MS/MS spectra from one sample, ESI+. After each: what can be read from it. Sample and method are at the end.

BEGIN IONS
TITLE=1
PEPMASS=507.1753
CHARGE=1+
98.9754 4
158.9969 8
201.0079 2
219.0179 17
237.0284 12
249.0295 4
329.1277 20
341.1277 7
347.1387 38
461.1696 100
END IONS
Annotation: Neutral losses: CH2O2 to 461.1696. Ranked ion formulas (unconfirmed): C18H37O12P2+ (87% of fragment height). Elutes at 2.9 min.

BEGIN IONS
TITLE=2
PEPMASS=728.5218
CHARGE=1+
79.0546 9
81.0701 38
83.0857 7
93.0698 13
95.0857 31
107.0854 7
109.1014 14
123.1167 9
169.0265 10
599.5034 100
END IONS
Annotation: Likely CCCCCC=CCC=CCCCCCCCC(=O)OCC(COP(=O)(O)OC)OC(=O)CCCCCCCC=CCC=CCCCCC or a close isomer (C40H71O8P, [M+NH4]+). Likely class: Glycerophospholipids. Elutes at 6.7 min.
Chance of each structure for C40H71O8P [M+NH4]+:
- CCCCCC=CCC=CCCCCCCCC(=O)OCC(COP(=O)(O)OC)OC(=O)CCCCCCCC=CCC=CCCCCC (0.74)
- CCC=CCC=CCC=CCCCCCCCCCC(=O)OC(COC(=O)CCCCCCCC=CCCCCCC)COP(=O)(O)OC (0.03)
- not listed (0.23)
Assigned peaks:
- 79.0546 = C6H7+
- 81.0701 = C6H9+
- 83.0857 = C6H11+
- 93.0698 = C7H9+
- 95.0857 = C7H11+
- 107.0854 = C8H11+
- 109.1014 = C8H13+
- 123.1167 = C9H15+
- 169.0265 = C4H10O5P+
- 599.5034 = C39H67O4+

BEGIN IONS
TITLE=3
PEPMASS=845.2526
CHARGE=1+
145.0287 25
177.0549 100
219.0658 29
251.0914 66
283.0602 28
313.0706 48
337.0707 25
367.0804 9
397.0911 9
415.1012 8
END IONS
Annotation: C40H45O20+; most likely C40H44O20 as [M+H]+. No structure assigned. Likely class: Flavonoids. Elutes at 2.5 min.
Assigned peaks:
- 145.0287 = C9H5O2+
- 177.0549 = C10H9O3+
- 219.0658 = C12H11O4+
- 251.0914 = C13H15O5+
- 283.0602 = C16H11O5+
- 313.0706 = C17H13O6+
- 337.0707 = C19H13O6+
- 367.0804 = C20H15O7+
- 397.0911 = C21H17O8+
- 415.1012 = C21H19O9+

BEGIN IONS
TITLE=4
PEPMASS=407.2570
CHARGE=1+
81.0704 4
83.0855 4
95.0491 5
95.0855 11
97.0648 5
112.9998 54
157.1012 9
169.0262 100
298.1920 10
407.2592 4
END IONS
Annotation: C20H40O6P+; most likely C20H39O6P as [M+H]+. No structure assigned. Elutes at 5.3 min.
Chance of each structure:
- CCCCCCCCCCCCCCCC(=O)OCC1COP(=O)(OC)O1 as [M+H]+ (in silico) (0.16)
- CCCCCCCCCCCCCCCC(=O)OCC(O)COP(=O)(O)OC as [M+H-H2O]+ (0.09)
- not listed (0.75)
Assigned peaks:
- 81.0704 = C6H9+
- 83.0855 = C6H11+
- 95.0491 = C6H7O+
- 95.0855 = C7H11+
- 97.0648 = C6H9O+
- 112.9998 = CH6O4P+
- 157.1012 = C12H13+
- 169.0262 = C4H10O5P+
- 407.2592 = C20H40O6P+ (precursor)

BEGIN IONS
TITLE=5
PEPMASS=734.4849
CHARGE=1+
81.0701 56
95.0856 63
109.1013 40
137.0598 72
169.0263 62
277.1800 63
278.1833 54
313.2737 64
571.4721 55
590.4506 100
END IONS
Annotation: Small ions: 109.1013 C8H13+, 95.0856 C7H11+, 81.0701 C6H9+. Elutes at 5.6 min.

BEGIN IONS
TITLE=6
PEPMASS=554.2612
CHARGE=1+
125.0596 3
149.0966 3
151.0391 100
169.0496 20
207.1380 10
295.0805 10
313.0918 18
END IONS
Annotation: C27H40NO11+; most likely C27H36O11 as [M+NH4]+. No structure assigned. Likely class: Tannins. Elutes at 3.0 min.
Chance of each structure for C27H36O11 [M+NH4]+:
- COc1cc(C(=O)OCC2OC(OC(C)C=CC3(O)C(C)=CC(=O)CC3(C)C)C(O)C(O)C2O)ccc1O (in silico) (0.12)
- COc1cc(C(=O)OCC2OC(OC(C)C=CC3C4(C)COC3(C)CC(=O)C4)C(O)C(O)C2O)ccc1O (in silico) (0.03)
- not listed (0.85)
Assigned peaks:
- 151.0391 = C8H7O3+
- 169.0496 = C8H9O4+
- 207.1380 = C13H19O2+
- 295.0805 = C14H15O7+
- 313.0918 = C14H17O8+

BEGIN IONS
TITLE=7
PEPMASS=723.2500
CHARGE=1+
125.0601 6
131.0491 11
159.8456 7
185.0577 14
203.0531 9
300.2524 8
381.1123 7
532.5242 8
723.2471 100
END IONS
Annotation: C32H44NaO17+; most likely C32H44O17 as [M+Na]+. No structure assigned. This scan alone may not settle the call. Elutes at 2.0 min.
Chance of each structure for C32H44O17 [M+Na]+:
- COc1cc(C=CCOC2OC(CO)C(O)C(O)C2O)ccc1OC(CO)C(O)c1ccc(OC2OC(CO)C(O)C(O)C2O)c(OC)c1 (0.06)
- COc1cc(C(OC2OC(CO)C(O)C(O)C2O)C(COC2OC(CO)C(O)C(O)C2O)Oc2ccc(C=CCO)cc2OC)ccc1O (in silico) (0.06)
- COc1cc(C(OC2OC(CO)C(O)C(O)C2O)C(CO)Oc2ccc(C=CCOC3OC(CO)C(O)C(O)C3O)cc2OC)ccc1O (in silico) (0.03)
- not listed (0.85)
Assigned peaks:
- 125.0601 = C7H9O2+
- 131.0491 = C9H7O+
- 185.0577 = C10H10NaO2+
- 203.0531 = C6H12NaO6+
- 381.1123 = C25H17O4+
- 723.2471 = C32H44NaO17+ (precursor)

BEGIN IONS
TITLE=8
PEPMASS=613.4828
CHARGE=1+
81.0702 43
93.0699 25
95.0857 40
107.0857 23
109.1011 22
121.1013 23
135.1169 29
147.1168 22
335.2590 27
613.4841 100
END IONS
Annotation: Best ion formula, uncertain: C39H65O5+. Elutes at 6.1 min.
Assigned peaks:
- 81.0702 = C6H9+
- 93.0699 = C7H9+
- 95.0857 = C7H11+
- 107.0857 = C8H11+
- 109.1011 = C8H13+
- 121.1013 = C9H13+
- 135.1169 = C10H15+
- 147.1168 = C11H15+
- 335.2590 = C21H35O3+
- 613.4841 = C39H65O5+ (precursor)

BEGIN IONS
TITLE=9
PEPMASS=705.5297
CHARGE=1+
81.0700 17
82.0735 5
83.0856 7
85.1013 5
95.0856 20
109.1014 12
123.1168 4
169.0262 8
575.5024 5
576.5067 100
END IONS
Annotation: Best ion formula, uncertain: C38H75NO8P+. The selected precursor is its M+1 isotope peak. Elutes at 6.1 min.

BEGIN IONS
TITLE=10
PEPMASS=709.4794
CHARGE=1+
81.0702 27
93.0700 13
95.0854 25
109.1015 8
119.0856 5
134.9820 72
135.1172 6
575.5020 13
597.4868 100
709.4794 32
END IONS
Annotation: C38H71NaO8P+; most likely C38H71O8P as [M+Na]+. No structure assigned. Likely class: Glycerophospholipids. Elutes at 7.1 min.
Chance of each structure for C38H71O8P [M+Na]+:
- CCCCCC=CCC=CCCCCCCCC(=O)OC(COC(=O)CCCCCCCCCCCCCCC)COP(=O)(O)OC (0.30)
- CCCCCC=CCC=CCCCCCCCC(=O)OCC(COP(=O)(O)OC)OC(=O)CCCCCCCCCCCCCCC (in silico) (0.05)
- CCCCCCC=CCC=CCCCCCCCC(=O)OC(COC(=O)CCCCCCCCCCCCCC)COP(=O)(O)OC (0.04)
- CCCCCC=CCC=CCCCCCCCCCC(=O)OC(COC(=O)CCCCCCCCCCCCC)COP(=O)(O)OC (0.03)
- not listed (0.58)
Assigned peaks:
- 81.0702 = C6H9+
- 93.0700 = C7H9+
- 95.0854 = C7H11+
- 109.1015 = C8H13+
- 119.0856 = C9H11+
- 134.9820 = CH5NaO4P+
- 135.1172 = C10H15+
- 709.4794 = C38H71NaO8P+ (precursor)

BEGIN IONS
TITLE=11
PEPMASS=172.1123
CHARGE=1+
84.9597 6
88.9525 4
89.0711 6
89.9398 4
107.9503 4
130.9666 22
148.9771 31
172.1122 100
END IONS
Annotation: Reads as inorganic or metal-containing ion. Elutes at 2.9 min.

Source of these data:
Sample origin: Cucumis melo
MS platform: q-exactive
Material: stem
Treatment: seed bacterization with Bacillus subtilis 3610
Time: 45 days plant
Data set: Bacterized plants 2 - control and 3610
